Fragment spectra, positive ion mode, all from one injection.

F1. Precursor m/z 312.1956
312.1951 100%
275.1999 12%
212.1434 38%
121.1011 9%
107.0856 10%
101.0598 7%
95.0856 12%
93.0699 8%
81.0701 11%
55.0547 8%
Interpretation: Low-mass fragments fit 107.0856 C8H11+, 101.0598 C5H9O2+, 95.0856 C7H11+, 93.0699 C7H9+, 81.0701 C6H9+, 55.0547 C4H7+. It comes off at 3.3 min.

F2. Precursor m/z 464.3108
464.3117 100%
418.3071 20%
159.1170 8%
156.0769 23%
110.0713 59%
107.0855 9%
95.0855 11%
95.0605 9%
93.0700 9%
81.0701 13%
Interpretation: Mass differences fit CH2O2 to 418.3071. Ranked ion formulas (unconfirmed): C25H42N3O5+ 0.71. The first would be C25H41N3O5 as [M+H]+. Under C25H42N3O5+: fragments: 418.3071 C24H40N3O3+, 156.0769 C6H10N3O2+, 110.0713 C5H8N3+, 81.0701 C6H9+. It comes off at 3.8 min.

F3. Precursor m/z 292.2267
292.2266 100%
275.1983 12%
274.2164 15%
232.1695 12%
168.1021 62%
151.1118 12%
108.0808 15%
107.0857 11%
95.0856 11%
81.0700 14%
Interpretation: Mass differences fit H2O to 274.2164. Composition C18H30NO2+; not identified further. This scan alone may not settle the call. (p = 0.97). It comes off at 3.4 min.

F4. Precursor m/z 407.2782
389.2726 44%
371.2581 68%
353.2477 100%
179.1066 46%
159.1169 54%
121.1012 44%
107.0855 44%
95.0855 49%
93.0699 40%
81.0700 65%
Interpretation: Mass differences fit 2 H2O to 371.2581, 3 H2O to 353.2477. Low-mass fragments fit 159.1169 C12H15+, 107.0855 C8H11+, 95.0855 C7H11+, 93.0699 C7H9+, 81.0700 C6H9+. It comes off at 3.3 min.

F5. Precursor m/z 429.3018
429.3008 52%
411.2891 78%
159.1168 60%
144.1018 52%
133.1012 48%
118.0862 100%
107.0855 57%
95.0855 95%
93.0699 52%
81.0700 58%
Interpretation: Assigned ions: 411.2891 C27H39O3+, 159.1168 C12H15+, 95.0855 C7H11+. Composition C27H41O4+; not identified further. (p = 1.00). It comes off at 3.6 min.

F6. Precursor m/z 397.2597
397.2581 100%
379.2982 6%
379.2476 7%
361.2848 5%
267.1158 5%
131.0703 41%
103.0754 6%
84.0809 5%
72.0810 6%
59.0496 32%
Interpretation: Mass differences fit HCl to 361.2848. Low-mass fragments fit 103.0754 C5H11O2+, 84.0809 C5H10N+, 72.0810 C4H10N+, 59.0496 C3H7O+. It comes off at 3.3 min.

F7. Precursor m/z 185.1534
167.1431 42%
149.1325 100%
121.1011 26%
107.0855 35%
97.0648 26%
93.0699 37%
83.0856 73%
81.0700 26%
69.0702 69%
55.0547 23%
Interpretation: Mass differences fit H2O to 167.1431, 2 H2O to 149.1325. Fragment formulas: 167.1431 C11H19O+, 149.1325 C11H17+, 107.0855 C8H11+, 93.0699 C7H9+, 83.0856 C6H11+, 69.0702 C5H9+. [M+H]+ of C11H20O2; probably delta-Undecalactone, CCCCCCC1CCCC(=O)O1 or a near isomer. (p = 0.80). It comes off at 3.8 min.
Candidates, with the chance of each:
- delta-Undecalactone, CCCCCCC1CCCC(=O)O1 as [M+H]+ (0.31)
- 11-hydroxyundecanoic acid, O=C(O)CCCCCCCCCCO as [M+H-H2O]+ (0.06)
- CCCCCCC1(C)CCC(=O)O1 as [M+H]+ (0.04)
- something else (0.59)

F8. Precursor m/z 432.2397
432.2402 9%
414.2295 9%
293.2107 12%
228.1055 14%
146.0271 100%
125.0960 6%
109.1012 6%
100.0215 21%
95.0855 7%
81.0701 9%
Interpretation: C21H38NO6S+; most likely C21H37NO6S as [M+H]+. No structure assigned. This scan alone may not settle the call. (p = 0.72). It comes off at 3.8 min.

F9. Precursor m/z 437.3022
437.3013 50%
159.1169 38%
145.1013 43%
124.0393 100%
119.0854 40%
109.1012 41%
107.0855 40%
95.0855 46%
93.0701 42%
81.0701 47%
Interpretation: Low-mass fragments fit 145.1013 C11H13+, 124.0393 C6H6NO2+, 119.0854 C9H11+, 109.1012 C8H13+, 107.0855 C8H11+, 95.0855 C7H11+, 93.0701 C7H9+, 81.0701 C6H9+. It comes off at 3.4 min.

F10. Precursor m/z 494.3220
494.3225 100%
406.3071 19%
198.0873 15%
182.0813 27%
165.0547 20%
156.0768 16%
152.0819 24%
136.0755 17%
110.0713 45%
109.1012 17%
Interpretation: Main product ions: 406.3071 C23H40N3O3+, 182.0813 C9H12NO3+, 165.0547 C9H9O3+, 152.0819 C7H10N3O+, 136.0755 C8H10NO+, 110.0713 C5H8N3+. C26H44N3O6+; most likely C26H43N3O6 as [M+H]+. No structure assigned. (p = 0.77). It comes off at 3.7 min.
Candidates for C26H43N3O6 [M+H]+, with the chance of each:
- CC(=O)N(C(=O)CCCCCCCCCCCCCCCCC(=O)O)C(Cc1cnc[nH]1)C(=O)O (in silico) (0.17)
- something else (0.83)

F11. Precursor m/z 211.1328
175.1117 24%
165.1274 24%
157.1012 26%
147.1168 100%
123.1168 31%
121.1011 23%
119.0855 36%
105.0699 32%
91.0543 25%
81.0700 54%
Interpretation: Mass differences fit 2 H2O to 175.1117, CH2O2 to 165.1274, 3 H2O to 157.1012, CH2O2 + H2O to 147.1168. Fragments: 147.1168 C11H15+, 119.0855 C9H11+, 105.0699 C8H9+, 81.0700 C6H9+. Tentatively the lipid FA 12:2;O2 (C12H20O4, [M+H-H2O]+). (p = 0.51). It comes off at 3.5 min.

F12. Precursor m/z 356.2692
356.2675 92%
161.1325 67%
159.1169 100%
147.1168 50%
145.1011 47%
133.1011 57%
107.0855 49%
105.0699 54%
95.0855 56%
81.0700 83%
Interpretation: Low-mass fragments fit 161.1325 C12H17+, 159.1169 C12H15+, 147.1168 C11H15+, 145.1011 C11H13+, 107.0855 C8H11+, 105.0699 C8H9+, 95.0855 C7H11+, 81.0700 C6H9+. Ranked ion formulas (unconfirmed): C22H34N3O+ 0.90. The first would be C22H33N3O as [M+H]+. It comes off at 3.8 min.

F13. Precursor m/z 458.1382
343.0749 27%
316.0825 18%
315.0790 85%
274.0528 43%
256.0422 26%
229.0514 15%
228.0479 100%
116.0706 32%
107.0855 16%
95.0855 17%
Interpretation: Low-mass fragments fit 116.0706 C5H10NO2+, 107.0855 C8H11+, 95.0855 C7H11+. Ranked ion formulas (unconfirmed): C22H24N3O6S+ 0.42. It comes off at 3.6 min.

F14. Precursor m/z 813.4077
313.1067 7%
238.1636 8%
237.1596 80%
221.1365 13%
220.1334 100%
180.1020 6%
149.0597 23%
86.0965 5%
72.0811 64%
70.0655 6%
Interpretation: Low-mass fragments fit 86.0965 C5H12N+, 72.0811 C4H10N+, 70.0655 C4H8N+. It comes off at 3.4 min.

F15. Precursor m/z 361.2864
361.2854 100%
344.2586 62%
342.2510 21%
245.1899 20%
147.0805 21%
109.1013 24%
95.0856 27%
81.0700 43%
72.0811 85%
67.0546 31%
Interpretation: Fragments: 344.2586 C22H34NO2+, 81.0700 C6H9+, 72.0811 C4H10N+. Tentative composition C22H37N2O2+. (p = 0.52). It comes off at 3.9 min.

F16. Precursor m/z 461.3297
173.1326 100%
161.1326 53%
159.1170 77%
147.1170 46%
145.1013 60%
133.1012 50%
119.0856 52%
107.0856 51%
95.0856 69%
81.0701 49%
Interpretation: Low-mass fragments fit 173.1326 C13H17+, 161.1326 C12H17+, 159.1170 C12H15+, 145.1013 C11H13+, 119.0856 C9H11+, 107.0856 C8H11+, 95.0856 C7H11+, 81.0701 C6H9+. Ranked ion formulas (unconfirmed): C25H49O5S+ 0.28. It comes off at 3.5 min.

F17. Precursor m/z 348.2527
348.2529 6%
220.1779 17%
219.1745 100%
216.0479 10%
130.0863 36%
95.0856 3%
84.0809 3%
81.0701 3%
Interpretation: Assigned ions: 219.1745 C15H23O+, 130.0863 C6H12NO2+. Tentative composition C21H34NO3+. (p = 0.54). It comes off at 3.7 min.

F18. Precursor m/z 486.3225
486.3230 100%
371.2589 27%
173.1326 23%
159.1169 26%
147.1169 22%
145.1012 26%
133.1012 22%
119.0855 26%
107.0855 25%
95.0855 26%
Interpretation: Peaks explained: 371.2589 C24H35O3+, 159.1169 C12H15+, 145.1012 C11H13+, 95.0855 C7H11+. Tentative composition C29H44NO5+. (p = 0.56). It comes off at 3.5 min.

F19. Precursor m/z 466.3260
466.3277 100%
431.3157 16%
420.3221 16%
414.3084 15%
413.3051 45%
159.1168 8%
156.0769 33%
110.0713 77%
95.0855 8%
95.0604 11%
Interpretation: Mass differences fit CH2O2 to 420.3221. Fragment formulas: 156.0769 C6H10N3O2+, 110.0713 C5H8N3+. Tentative composition C25H44N3O5+. (p = 0.53). It comes off at 3.8 min.
Candidates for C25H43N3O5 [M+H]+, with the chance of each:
- O=C(O)CCCCCCCCCCCCCCCCCC(=O)NC(Cc1cnc[nH]1)C(=O)O (in silico) (0.10)
- something else (0.90)

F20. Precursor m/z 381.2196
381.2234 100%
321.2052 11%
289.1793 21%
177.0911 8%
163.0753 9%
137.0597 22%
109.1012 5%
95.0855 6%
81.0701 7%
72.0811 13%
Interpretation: Low-mass fragments fit 109.1012 C8H13+, 95.0855 C7H11+, 81.0701 C6H9+, 72.0811 C4H10N+. Ranked ion formulas (unconfirmed): C20H33N2O3S+ 0.18. It comes off at 3.8 min.

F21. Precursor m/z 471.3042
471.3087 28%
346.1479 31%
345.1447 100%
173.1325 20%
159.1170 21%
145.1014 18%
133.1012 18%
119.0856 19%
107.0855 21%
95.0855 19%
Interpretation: Low-mass fragments fit 173.1325 C13H17+, 159.1170 C12H15+, 145.1014 C11H13+, 119.0856 C9H11+, 107.0855 C8H11+, 95.0855 C7H11+. It comes off at 3.4 min.

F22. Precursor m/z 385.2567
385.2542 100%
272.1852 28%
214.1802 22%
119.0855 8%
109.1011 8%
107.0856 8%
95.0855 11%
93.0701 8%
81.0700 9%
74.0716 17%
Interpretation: Low-mass fragments fit 119.0855 C9H11+, 109.1011 C8H13+, 107.0856 C8H11+, 95.0855 C7H11+, 93.0701 C7H9+, 81.0700 C6H9+, 74.0716 C2H8N3+. It comes off at 3.6 min.

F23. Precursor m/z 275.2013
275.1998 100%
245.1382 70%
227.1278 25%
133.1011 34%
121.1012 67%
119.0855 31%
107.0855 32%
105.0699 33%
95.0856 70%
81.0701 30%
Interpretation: Fragments: 107.0855 C8H11+, 105.0699 C8H9+, 95.0856 C7H11+. Composition C18H27O2+; not identified further. Possibly formed in the source. (p = 1.00). It comes off at 3.6 min.

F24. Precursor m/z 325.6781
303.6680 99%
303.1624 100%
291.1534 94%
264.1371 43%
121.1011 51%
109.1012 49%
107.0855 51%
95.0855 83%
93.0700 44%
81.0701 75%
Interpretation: Low-mass fragments fit 109.1012 C8H13+, 107.0855 C8H11+, 95.0855 C7H11+, 93.0700 C7H9+, 81.0701 C6H9+. It comes off at 3.9 min.

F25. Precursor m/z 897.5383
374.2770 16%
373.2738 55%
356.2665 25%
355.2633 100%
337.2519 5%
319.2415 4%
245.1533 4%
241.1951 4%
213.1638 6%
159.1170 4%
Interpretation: Tentative composition C48H78N2NaO12+. This ion alone may not settle the call. (p = 0.51). It comes off at 3.7 min.

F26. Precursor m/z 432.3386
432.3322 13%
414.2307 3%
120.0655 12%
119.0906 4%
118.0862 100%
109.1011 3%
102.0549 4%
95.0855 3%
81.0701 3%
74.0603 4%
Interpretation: Low-mass fragments fit 120.0655 C4H10NO3+, 118.0862 C5H12NO2+. It comes off at 3.4 min.

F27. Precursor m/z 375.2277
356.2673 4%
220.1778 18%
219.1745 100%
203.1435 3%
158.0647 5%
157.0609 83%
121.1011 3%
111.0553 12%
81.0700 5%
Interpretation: Tentative composition C24H32NaO2+. This ion alone may not settle the call. It comes off at 3.5 min.

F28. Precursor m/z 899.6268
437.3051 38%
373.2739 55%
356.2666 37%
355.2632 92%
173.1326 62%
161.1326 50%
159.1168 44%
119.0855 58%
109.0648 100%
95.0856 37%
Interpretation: Low-mass fragments fit 173.1326 C13H17+, 161.1326 C12H17+, 159.1168 C12H15+, 119.0855 C9H11+, 109.0648 C7H9O+, 95.0856 C7H11+. It comes off at 3.9 min.

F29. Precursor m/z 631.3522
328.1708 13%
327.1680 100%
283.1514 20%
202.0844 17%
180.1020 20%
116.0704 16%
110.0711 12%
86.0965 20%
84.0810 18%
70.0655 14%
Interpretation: Low-mass fragments fit 116.0704 C5H10NO2+, 110.0711 C5H8N3+, 86.0965 C5H12N+, 84.0810 C5H10N+, 70.0655 C4H8N+. It comes off at 3.4 min.

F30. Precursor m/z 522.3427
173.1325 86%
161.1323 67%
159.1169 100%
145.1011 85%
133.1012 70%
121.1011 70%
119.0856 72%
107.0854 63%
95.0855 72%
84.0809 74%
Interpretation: Assigned ions: 173.1325 C13H17+, 159.1169 C12H15+, 145.1011 C11H13+. Tentative composition C29H48NO7+. (p = 0.50). It comes off at 3.4 min.

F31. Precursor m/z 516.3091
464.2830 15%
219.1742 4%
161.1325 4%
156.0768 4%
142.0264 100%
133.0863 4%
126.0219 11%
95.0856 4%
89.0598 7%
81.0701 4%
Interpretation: Low-mass fragments fit 89.0598 C4H9O2+. Ranked ion formulas (unconfirmed): C25H46N3O6S+ 0.14. It comes off at 3.5 min.

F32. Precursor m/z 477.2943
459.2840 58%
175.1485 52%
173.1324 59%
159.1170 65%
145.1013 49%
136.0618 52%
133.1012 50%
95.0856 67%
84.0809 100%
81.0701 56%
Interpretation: Mass differences fit H2O to 459.2840. Ranked ion formulas (unconfirmed): C26H41N2O6+ 0.53. The first would be C26H40N2O6 as [M+H]+. Under C26H41N2O6+: peaks explained: 159.1170 C12H15+, 95.0856 C7H11+, 84.0809 C5H10N+. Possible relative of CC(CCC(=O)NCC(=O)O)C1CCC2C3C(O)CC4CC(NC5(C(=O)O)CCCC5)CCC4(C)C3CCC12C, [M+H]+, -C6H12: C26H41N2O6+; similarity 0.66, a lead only. It comes off at 3.8 min.

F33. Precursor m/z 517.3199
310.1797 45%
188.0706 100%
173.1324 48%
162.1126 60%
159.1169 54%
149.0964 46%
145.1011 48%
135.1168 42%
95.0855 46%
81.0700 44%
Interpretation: Low-mass fragments fit 173.1324 C13H17+, 162.1126 C7H16NO3+, 159.1169 C12H15+, 149.0964 C10H13O+, 145.1011 C11H13+, 135.1168 C10H15+, 95.0855 C7H11+, 81.0700 C6H9+. It comes off at 3.9 min.

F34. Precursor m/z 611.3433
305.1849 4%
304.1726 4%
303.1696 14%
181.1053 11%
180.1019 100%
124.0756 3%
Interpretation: Peaks explained: 303.1696 C17H23N2O3+, 180.1019 C10H14NO2+. Tentative composition C33H47N4O7+. Class: Tetrapyrroles and derivatives. (p = 0.88). It comes off at 3.6 min.

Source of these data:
Sample origin: Mus musculus
MS platform: Q Exactive
Study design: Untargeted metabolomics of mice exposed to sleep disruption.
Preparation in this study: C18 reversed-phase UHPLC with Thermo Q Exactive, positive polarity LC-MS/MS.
Treatment: sleep disruption (group not specified)
Method: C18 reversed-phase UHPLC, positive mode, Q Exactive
Strain: C57BL/6N
Project: ONR MouseStudy
